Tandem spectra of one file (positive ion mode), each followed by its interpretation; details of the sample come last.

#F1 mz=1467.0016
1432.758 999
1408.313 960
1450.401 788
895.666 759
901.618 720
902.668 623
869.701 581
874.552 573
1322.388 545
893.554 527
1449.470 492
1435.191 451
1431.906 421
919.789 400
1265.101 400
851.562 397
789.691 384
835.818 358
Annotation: Ion formula probably C81H146NO17P2+. Some main peaks are unassigned, so the spectrum may be mixed. Eluted at 65.4 min.

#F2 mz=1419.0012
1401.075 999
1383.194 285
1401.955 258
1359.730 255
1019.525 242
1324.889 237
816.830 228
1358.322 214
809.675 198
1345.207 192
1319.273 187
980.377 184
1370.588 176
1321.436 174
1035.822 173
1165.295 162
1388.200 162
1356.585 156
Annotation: Ion formula probably C77H146NO17P2+. Some main peaks are unassigned, so the spectrum may be mixed. Eluted at 66.0 min.

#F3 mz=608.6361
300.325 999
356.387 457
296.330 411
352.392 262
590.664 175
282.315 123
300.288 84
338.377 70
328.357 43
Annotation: Tentative formulas, best first: C40H82NO2+ (92% of fragment height). Eluted at 68.2 min.

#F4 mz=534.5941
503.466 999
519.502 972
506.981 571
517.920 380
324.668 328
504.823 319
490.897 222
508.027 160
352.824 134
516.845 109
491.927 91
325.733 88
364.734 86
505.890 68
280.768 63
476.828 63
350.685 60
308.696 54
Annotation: Ion formula probably C37H76N+. This scan alone may not settle the call. Some main peaks are unassigned, so the spectrum may be mixed. Eluted at 68.4 min.

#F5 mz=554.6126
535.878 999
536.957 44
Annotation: Likely inorganic or metal-containing ion. This scan alone may not settle the call. Estimated probability 0.78. Eluted at 69.0 min.

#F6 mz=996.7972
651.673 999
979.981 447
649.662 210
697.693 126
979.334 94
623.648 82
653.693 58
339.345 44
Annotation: Ion formula probably C65H106NO6+. Eluted at 69.5 min.

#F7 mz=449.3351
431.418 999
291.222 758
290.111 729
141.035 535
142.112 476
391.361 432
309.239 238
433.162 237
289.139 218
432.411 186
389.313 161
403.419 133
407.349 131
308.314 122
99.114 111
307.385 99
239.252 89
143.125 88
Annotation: Precursor loses C2H4O2 to 389.313, C2H8NO4P to 308.314. Eluted at 82.3 min.

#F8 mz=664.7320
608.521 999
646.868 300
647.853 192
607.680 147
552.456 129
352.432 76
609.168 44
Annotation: Likely inorganic or metal-containing ion. Estimated probability 0.80. Eluted at 83.1 min.

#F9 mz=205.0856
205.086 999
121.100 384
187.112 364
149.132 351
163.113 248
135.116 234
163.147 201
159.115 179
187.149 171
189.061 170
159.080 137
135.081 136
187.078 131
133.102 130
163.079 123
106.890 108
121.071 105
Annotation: Ion formula probably C12H13O3+. Eluted at 86.3 min.

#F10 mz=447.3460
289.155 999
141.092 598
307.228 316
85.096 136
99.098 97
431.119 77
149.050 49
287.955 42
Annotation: Ion formula probably C28H47O4+. Some main peaks are unassigned, so the spectrum may be mixed. Eluted at 88.5 min.

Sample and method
Organism or sample type: Homo sapiens
Instrument: LTQ Orbitrap Velos
Preparation in this study: MPLEx chloroform/methanol extraction of cells, lipid (organic) phase dried; LC-MS/MS lipidomics in positive mode on a C18 HSS T3 column, LTQ Orbitrap Velos.
Material: primary lung fibroblasts
Time: 24 h
Treatment: icMERS-CoV infection
Method: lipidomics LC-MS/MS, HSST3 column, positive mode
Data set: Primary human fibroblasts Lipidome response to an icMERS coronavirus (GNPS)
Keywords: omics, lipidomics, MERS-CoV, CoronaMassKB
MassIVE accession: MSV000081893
